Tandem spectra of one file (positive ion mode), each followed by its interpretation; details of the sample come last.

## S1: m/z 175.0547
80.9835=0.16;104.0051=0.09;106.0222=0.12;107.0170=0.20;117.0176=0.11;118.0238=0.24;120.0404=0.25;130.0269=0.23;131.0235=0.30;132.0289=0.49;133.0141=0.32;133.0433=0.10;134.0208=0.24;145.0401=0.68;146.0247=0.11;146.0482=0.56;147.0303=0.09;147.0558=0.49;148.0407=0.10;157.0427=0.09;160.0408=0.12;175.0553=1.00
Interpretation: Neutral losses: H2O to 157.0427, C2H2O to 133.0433. Eluted at 196 s.

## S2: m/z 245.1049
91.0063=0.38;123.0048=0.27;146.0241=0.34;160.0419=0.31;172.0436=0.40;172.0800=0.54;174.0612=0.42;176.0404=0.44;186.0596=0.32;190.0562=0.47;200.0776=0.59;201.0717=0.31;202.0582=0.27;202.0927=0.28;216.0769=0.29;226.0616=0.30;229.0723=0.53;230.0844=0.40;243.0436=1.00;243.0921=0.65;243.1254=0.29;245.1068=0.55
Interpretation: No annotation. Eluted at 199 s.

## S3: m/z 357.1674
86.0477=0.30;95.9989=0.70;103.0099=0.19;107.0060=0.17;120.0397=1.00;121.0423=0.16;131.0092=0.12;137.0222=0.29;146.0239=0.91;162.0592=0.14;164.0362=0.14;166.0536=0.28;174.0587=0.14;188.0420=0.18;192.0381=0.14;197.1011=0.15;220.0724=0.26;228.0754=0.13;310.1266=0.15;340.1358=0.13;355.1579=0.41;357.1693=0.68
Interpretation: Unknown. Eluted at 200 s.

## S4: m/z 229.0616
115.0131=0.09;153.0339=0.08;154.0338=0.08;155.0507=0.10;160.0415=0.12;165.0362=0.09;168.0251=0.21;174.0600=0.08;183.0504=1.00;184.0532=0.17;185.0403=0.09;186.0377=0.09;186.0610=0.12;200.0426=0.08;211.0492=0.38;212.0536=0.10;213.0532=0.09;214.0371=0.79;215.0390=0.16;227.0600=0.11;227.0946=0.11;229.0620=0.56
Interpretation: C12H9N2O3+; most likely C12H8N2O3 as [M+H]+. No structure assigned. Eluted at 200 s.

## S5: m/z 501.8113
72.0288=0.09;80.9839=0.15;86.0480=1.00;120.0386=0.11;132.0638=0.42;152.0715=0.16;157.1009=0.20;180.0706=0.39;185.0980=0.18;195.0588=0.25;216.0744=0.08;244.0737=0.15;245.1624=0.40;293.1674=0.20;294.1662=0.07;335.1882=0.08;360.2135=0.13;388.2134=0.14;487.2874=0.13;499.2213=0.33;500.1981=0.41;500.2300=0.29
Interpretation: By mass alone: 157.1009 C12H13+, 152.0715 C8H10NO2+. Eluted at 230 s.

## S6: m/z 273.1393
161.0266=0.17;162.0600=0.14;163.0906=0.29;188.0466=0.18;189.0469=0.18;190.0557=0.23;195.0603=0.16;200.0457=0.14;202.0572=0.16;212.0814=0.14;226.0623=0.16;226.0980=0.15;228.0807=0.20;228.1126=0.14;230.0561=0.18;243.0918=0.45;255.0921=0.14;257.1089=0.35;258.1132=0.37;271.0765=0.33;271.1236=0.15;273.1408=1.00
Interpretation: Ion formula probably C19H17N2+. Some main peaks are unassigned, so the spectrum may be mixed. Eluted at 233 s.

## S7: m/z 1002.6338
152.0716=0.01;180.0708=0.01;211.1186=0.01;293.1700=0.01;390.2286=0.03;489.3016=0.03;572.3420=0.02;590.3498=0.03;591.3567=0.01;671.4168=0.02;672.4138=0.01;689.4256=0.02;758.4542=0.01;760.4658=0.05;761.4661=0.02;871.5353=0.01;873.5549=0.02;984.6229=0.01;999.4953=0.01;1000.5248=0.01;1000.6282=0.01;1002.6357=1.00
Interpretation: Neutral losses: H2O to 984.6229. By mass alone: 152.0716 C8H10NO2+. Eluted at 235 s.

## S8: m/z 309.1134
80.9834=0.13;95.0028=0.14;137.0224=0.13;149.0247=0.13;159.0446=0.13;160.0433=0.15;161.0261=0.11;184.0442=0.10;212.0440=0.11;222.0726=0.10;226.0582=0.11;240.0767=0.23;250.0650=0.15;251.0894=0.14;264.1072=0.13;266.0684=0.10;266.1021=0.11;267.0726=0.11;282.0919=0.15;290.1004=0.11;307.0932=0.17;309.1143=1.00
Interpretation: Ion formula probably C19H17O4+. This scan alone may not settle the call. Some main peaks are unassigned, so the spectrum may be mixed. Eluted at 249 s.

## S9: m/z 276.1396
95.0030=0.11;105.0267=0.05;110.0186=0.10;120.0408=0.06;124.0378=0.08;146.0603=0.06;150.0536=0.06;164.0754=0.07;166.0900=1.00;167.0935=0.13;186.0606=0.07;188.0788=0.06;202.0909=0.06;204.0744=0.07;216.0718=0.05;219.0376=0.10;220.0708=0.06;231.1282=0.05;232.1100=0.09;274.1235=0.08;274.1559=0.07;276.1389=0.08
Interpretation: Formula candidates: C11H22N3O3S+ (58% of fragment height). The first would be C11H21N3O3S as [M+H]+. Assuming C11H22N3O3S+: fragments: 232.1100 C9H18N3O2S+, 202.0909 C9H16NO2S+, 166.0900 C6H16NO2S+, 146.0603 C9H8NO+. Eluted at 251 s.

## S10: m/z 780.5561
86.0482=0.10;146.9455=1.00 <CHNaO5P+>;164.9608=0.06;184.0438=0.54;239.2143=0.04;263.2162=0.03;465.2309=0.07;575.5016=0.39;576.5072=0.11;577.5093=0.05;597.4849=0.75;598.4907=0.25;599.4941=0.09;721.4816=0.61 <C39H71NaO8P+>;722.4853=0.28;723.4879=0.12;724.4998=0.05;780.5563=0.78 <C42H80NNaO8P+ (precursor)>
Interpretation: Ion formula probably C42H80NNaO8P+. Class: Glycerophospholipids. (p = 0.59). Eluted at 378 s.

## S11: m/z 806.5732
86.0468=0.06;146.9455=0.90;164.9631=0.08;195.0577=0.08;265.2287=0.07;413.2553=0.08;467.2486=0.05;599.5093=0.07;601.5181=0.43 <C39H69O4+>;602.5251=0.16 <C35H73NO4P+>;603.5278=0.09;621.4875=0.15;622.4797=0.07;623.5009=0.78;624.5072=0.26;625.5121=0.12;745.4778=0.07;747.4973=0.59 <C43H72O8P+>;748.5046=0.33 <C43H73O8P+•>;749.5095=0.14;804.5576=0.12;806.5723=1.00 <C46H81NO8P+ (precursor)>
Interpretation: Ion formula probably C46H81NO8P+. (p = 0.72). Eluted at 397 s.

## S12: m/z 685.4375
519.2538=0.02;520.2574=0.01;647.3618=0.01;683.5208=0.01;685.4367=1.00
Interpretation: Ion formula probably C42H63NaO4P+. Another ion of the same compound would help confirm this. Eluted at 474 s.

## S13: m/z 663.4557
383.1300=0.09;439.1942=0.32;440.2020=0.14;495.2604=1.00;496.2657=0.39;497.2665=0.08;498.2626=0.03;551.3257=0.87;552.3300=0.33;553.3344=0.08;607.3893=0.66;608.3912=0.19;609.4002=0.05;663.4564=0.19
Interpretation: Ion formula probably C42H64O4P+. Another ion of the same compound would help confirm this. Some main peaks are unassigned, so the spectrum may be mixed. Eluted at 503 s.

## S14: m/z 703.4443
153.0163=0.05;439.1977=0.13 <C24H33NaO4P+>;495.2560=0.71;496.2606=0.06;551.3258=0.88;552.3222=0.05;559.5105=0.09;560.5174=0.05;607.3890=1.00;608.3872=0.08;615.4859=0.11;616.4922=0.07;617.5015=0.06;618.4990=0.05;663.4527=0.66;664.4673=0.04;701.4091=0.37;701.5519=0.05
Interpretation: Ion formula probably C42H65NaO5P+. (p = 0.87). Eluted at 515 s.

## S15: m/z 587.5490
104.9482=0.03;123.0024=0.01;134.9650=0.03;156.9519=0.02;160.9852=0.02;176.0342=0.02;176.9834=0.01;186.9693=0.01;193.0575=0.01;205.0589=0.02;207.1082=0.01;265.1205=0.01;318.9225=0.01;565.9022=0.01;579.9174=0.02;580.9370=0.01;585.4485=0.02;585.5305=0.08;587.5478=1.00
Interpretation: Reads as inorganic or metal-containing ion. This scan alone may not settle the call. (p = 0.51). Eluted at 530 s.

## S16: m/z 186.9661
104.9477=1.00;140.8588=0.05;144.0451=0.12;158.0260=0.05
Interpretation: Reads as inorganic or metal-containing ion. This scan alone may not settle the call. (p = 0.73). Eluted at 548 s.

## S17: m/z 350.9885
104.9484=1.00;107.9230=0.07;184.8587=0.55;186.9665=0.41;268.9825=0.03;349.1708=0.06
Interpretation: Reads as inorganic or metal-containing ion. (p = 0.80). Eluted at 551 s.

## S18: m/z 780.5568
80.8991=0.04;86.0462=0.07;146.9455=0.40 <CHNaO5P+>;184.0435=1.00;242.8239=0.04;254.7995=0.06;256.7975=0.06;372.7285=0.05;400.7164=0.03;430.6901=0.04;432.6886=0.06;575.5030=0.10;576.5118=0.05;577.5123=0.04;597.4846=0.21;598.4843=0.09;599.4979=0.05;721.4839=0.22;722.4800=0.10;723.4944=0.08 <C39H73NaO8P+>;724.5073=0.03;780.5606=0.31 <C42H80NNaO8P+ (precursor)>
Interpretation: Ion formula probably C42H80NNaO8P+. Class: Glycerophospholipids. (p = 0.59). Eluted at 556 s.

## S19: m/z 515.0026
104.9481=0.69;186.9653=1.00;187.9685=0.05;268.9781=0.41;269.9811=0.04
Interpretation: Reads as inorganic or metal-containing ion. (p = 0.80). Eluted at 562 s.

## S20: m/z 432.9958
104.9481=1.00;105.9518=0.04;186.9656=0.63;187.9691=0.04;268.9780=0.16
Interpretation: Reads as inorganic or metal-containing ion. (p = 0.80). Eluted at 563 s.

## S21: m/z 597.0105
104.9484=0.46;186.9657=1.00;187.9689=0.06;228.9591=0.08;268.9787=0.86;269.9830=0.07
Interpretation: Reads as inorganic or metal-containing ion. (p = 0.80). Eluted at 566 s.

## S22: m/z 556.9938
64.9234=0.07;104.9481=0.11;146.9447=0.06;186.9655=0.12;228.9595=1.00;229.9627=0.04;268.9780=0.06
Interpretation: Reads as inorganic or metal-containing ion. (p = 0.80). Eluted at 569 s.

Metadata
Organism or sample type: Paenibacillus peoriae
Mass spectrometer: impact HD
Study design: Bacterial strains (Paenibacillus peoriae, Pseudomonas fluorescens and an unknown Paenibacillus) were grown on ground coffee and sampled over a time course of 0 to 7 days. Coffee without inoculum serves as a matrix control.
Sample metadata: material: ground coffee culture extract; time: day 1; extract: 50% methanol in water
Title: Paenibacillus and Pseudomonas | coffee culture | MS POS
